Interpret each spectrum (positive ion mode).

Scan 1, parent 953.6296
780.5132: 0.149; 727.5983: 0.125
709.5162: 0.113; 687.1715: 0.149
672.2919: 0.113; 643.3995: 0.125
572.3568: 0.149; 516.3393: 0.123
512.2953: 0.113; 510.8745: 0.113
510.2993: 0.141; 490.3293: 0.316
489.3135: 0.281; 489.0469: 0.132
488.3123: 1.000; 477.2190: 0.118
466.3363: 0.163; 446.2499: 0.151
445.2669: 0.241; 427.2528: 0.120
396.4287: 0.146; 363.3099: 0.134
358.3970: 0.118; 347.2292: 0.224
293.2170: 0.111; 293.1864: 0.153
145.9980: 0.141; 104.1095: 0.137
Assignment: A weak lead: LPE O-18:1, C23H48NO6P, [2M+Na]+. This ion alone may not settle the call. (p = 0.67). RT = 454 s.
Assigned peaks: 780.5132: C36H80NO12P2+; 363.3099: C20H43O5+; 145.9980: C2H6NNaO3P+

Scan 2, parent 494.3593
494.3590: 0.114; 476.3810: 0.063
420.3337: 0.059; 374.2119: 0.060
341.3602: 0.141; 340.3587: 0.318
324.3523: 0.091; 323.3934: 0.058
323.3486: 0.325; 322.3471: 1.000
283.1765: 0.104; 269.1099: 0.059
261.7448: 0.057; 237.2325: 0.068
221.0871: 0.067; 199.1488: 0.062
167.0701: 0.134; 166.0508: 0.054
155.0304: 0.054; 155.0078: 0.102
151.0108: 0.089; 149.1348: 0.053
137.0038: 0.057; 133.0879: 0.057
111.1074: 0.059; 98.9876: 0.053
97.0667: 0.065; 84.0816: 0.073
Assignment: Likely the lipid LPE O-20:1 (C25H52NO6P, [M+H]+). (p = 0.74). RT = 498 s.
Assigned peaks: 494.3590: precursor; 340.3587: C22H46NO+; 322.3471: C22H44N+; 199.1488: C15H19+; 167.0701: C9H11O3+; 166.0508: C8H8NO3+; 84.0816: C5H10N+

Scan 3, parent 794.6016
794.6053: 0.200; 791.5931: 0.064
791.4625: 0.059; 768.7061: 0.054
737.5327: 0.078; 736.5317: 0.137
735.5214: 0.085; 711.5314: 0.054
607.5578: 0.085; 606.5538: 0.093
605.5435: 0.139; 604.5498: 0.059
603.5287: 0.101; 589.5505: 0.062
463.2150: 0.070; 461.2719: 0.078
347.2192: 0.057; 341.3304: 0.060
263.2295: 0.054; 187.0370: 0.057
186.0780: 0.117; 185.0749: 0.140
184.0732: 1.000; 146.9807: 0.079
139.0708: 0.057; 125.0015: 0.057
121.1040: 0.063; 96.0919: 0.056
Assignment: Likely the lipid PC O-38:5 (C46H84NO7P, [M+H]+). (p = 0.76). RT = 499 s.
Assigned peaks: 794.6053: precursor; 736.5317: C42H75NO7P+ loss of C4H10; 711.5314: C41H76O7P+ loss of C5H9N; 347.2192: C21H31O4+; 187.0370: C4H12O6P+; 184.0732: C5H15NO4P+

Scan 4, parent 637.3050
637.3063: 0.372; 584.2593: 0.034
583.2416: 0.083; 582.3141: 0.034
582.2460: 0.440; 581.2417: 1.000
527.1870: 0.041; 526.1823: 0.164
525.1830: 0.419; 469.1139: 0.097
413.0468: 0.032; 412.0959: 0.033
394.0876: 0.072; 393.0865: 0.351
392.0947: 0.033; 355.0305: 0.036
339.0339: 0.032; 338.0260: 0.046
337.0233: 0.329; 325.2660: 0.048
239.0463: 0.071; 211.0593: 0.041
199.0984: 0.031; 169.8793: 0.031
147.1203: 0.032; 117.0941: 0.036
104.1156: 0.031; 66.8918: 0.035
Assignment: Tentative composition C33H51O8P2+. (p = 0.58). RT = 516 s.
Possible structures for C33H50O8P2 [M+H]+ (probability): CC(C)(C)c1ccc(OP2(=O)OCC3(CO2)COP(=O)(Oc2ccc(C(C)(C)C)cc2C(C)(C)C)OC3)c(C(C)(C)C)c1, p=0.47; other, p=0.53
Assigned peaks: 637.3063: precursor; 581.2417: C29H43O8P2+ loss of C4H8; 525.1830: C25H35O8P2+; 393.0865: C15H23O8P2+; 337.0233: C11H15O8P2+; 239.0463: C11H12O4P+; 211.0593: C10H11O5+

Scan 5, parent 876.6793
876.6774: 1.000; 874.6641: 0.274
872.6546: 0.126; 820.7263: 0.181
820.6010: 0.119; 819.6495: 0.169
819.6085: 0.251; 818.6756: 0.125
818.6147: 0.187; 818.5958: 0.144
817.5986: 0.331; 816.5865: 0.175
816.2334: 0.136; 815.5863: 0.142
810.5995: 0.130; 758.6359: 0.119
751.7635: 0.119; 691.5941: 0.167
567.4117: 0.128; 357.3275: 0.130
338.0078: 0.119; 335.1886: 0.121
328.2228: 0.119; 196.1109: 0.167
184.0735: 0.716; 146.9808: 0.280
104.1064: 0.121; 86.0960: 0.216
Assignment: Tentative composition C52H95NO7P+. This scan alone may not settle the call. RT = 538 s

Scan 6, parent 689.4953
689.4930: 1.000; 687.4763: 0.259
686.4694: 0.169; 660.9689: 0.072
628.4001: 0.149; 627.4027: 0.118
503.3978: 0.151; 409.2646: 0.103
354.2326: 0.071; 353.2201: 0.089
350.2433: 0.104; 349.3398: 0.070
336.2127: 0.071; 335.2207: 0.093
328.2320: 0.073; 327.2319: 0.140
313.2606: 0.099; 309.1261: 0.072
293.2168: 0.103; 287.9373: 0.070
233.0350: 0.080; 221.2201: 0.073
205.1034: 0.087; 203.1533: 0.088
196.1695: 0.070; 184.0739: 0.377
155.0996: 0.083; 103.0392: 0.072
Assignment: By mass alone: 103.0392 C4H7O3+. RT = 544 s

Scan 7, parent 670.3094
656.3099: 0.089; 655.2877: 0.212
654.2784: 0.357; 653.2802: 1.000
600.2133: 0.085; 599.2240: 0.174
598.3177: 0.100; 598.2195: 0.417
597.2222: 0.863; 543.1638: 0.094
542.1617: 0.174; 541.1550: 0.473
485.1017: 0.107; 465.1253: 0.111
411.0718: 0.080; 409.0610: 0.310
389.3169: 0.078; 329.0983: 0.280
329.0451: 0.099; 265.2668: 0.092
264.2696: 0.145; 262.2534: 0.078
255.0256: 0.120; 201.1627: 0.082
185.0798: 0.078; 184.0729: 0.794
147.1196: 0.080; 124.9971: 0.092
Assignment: Mass differences fit NH3 to 653.2802. RT = 553 s

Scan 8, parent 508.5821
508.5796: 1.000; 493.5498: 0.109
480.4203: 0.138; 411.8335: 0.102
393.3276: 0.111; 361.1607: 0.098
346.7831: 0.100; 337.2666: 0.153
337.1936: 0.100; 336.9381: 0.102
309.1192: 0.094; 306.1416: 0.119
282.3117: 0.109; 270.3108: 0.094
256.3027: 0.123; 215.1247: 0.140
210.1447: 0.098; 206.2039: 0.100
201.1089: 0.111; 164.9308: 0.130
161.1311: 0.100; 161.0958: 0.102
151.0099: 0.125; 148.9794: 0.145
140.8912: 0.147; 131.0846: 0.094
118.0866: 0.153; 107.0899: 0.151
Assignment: Tentative composition C35H74N+. Some main peaks are unassigned, so the spectrum may be mixed. RT = 571 s

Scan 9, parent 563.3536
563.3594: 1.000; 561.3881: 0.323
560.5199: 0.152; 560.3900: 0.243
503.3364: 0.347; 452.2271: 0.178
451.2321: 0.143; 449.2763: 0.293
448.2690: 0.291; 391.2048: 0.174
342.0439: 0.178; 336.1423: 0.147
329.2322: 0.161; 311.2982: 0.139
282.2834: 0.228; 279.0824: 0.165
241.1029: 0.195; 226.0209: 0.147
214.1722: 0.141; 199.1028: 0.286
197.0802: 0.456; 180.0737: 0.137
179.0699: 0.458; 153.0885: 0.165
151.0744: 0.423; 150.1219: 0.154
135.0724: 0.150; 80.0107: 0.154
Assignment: Tentative composition C30H52NaO8+. This scan alone may not settle the call. RT = 573 s

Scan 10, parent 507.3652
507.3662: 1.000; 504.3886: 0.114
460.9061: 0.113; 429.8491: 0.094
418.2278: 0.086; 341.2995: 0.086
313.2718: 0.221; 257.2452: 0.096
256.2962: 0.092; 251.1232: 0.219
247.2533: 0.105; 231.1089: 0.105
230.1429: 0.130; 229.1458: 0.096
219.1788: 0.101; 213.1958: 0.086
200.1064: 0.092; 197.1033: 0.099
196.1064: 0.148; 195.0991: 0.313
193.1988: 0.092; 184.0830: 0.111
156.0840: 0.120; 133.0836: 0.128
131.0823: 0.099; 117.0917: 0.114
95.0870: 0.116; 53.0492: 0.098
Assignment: Tentative composition C28H52NaO6+. The call may need more than this one scan. RT = 577 s

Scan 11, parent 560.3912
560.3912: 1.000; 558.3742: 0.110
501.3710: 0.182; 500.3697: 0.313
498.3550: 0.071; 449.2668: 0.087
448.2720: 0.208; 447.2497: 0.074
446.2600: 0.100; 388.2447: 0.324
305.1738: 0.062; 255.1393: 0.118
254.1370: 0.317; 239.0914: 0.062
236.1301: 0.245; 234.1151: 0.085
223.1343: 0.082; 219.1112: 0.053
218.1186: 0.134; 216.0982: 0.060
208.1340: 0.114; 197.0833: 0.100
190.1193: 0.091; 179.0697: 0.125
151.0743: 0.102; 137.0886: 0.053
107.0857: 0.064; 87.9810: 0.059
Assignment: C31H55NNaO6+; most likely C31H55NO6 as [M+Na]+. No structure assigned. (p = 0.79). RT = 579 s.
Assigned peaks: 560.3912: precursor; 500.3697: C29H51NNaO4+ loss of C2H4O2; 388.2447: C21H35NNaO4+; 239.0914: C12H15O5+; 223.1343: C13H19O3+; 218.1186: C13H16NO2+; 216.0982: C11H15NNaO2+; 208.1340: C12H18NO2+; 197.0833: C13H11NO+•; 190.1193: C10H17NNaO+; 179.0697: C10H11O3+; 151.0743: C9H11O2+; 107.0857: C8H11+

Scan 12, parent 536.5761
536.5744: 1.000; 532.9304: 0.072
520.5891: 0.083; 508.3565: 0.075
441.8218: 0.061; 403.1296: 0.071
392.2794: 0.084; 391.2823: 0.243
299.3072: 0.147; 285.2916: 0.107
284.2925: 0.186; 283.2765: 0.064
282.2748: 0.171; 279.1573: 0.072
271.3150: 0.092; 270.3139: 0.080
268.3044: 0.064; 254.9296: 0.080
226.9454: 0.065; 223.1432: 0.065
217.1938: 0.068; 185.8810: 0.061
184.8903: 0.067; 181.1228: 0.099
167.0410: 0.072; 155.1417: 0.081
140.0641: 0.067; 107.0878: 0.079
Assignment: Tentative composition C36H74NO+. This scan alone may not settle the call. RT = 588 s

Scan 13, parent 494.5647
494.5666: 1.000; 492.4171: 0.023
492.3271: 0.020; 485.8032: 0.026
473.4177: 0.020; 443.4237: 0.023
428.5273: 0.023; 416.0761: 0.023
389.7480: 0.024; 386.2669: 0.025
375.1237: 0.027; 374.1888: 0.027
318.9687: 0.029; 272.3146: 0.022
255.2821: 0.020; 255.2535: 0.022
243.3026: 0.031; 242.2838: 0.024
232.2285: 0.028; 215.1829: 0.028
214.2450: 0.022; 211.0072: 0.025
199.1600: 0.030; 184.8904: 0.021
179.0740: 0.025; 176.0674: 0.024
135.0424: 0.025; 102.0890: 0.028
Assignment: Tentative composition C34H72N+. RT = 591 s

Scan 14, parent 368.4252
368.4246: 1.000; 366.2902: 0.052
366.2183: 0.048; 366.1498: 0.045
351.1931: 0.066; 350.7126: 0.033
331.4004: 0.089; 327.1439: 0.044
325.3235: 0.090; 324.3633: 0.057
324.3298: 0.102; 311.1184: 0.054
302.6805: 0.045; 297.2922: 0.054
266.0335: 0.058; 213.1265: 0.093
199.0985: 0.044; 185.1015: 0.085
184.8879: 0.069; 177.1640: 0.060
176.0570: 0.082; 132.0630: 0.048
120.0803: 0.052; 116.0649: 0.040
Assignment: Tentative composition C25H54N+. This scan alone may not settle the call. RT = 595 s

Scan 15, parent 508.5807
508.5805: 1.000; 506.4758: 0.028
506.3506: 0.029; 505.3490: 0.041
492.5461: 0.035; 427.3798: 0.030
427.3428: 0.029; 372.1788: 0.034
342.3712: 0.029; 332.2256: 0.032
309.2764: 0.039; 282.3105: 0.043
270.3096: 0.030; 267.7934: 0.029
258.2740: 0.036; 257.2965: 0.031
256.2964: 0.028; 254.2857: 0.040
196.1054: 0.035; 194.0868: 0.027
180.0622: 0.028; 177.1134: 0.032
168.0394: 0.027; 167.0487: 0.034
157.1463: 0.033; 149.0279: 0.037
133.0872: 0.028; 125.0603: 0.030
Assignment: Tentative composition C35H74N+. RT = 608 s

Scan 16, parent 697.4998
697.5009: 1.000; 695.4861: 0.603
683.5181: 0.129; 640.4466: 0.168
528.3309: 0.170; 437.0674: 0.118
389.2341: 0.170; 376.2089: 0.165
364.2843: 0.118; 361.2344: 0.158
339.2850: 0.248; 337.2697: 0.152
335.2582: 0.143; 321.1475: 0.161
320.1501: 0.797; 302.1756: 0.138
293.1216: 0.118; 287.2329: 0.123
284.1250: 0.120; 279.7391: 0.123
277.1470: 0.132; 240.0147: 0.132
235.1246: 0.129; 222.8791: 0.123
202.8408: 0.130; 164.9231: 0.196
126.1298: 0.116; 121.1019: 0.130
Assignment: By mass alone: 121.1019 C9H13+. RT = 617 s

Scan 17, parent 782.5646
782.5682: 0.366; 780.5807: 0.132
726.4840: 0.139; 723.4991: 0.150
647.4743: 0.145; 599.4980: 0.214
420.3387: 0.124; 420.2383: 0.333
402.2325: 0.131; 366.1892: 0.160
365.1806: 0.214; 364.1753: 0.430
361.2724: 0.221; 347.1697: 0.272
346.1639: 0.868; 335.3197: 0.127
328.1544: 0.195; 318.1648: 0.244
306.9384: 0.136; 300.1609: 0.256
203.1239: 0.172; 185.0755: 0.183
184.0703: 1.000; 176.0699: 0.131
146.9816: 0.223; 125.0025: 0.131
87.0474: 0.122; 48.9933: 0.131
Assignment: Tentative composition C44H81NO8P+. RT = 617 s

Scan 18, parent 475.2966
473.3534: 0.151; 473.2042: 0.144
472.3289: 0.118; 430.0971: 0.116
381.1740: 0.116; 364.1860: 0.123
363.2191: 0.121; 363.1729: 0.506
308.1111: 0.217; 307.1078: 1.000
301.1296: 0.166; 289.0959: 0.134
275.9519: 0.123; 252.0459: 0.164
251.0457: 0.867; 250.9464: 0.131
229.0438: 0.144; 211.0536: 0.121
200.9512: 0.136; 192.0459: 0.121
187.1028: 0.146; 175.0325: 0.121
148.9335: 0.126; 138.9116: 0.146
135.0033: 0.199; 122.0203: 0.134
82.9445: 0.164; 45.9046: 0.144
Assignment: Tentative composition C28H44O4P+. Some main peaks are unassigned, so the spectrum may be mixed. RT = 629 s

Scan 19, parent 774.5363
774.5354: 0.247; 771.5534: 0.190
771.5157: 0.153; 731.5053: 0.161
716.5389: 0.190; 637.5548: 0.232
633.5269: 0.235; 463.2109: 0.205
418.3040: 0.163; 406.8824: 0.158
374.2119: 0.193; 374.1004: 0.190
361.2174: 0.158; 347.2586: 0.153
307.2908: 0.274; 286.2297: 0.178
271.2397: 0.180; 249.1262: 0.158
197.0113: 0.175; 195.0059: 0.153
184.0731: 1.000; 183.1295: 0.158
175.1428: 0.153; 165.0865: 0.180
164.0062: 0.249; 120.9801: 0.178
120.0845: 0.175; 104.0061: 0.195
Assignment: Tentative composition C45H77NO7P+. RT = 640 s.
Assigned peaks: 774.5354: precursor; 731.5053: C43H72O7P+ loss of C2H5N; 716.5389: C43H75NO5P+ loss of C2H2O2; 637.5548: C43H73O3+; 633.5269: C43H69O3+; 463.2109: C24H34NO6P+•; 374.2119: C25H28NO2+; 361.2174: C25H29O2+; 347.2586: C22H35O3+; 195.0059: C5H8O6P+; 184.0731: C5H15NO4P+

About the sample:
Organism: Homo sapiens
Acquired on: maXis
Study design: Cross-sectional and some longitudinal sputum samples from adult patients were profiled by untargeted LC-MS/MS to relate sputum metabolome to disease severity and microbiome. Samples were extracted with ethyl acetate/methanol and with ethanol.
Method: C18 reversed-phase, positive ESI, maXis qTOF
Material: sputum
Title: Cross Sectional CF Sputum Samples
Tags: cystic fibrosis, sputum
Repository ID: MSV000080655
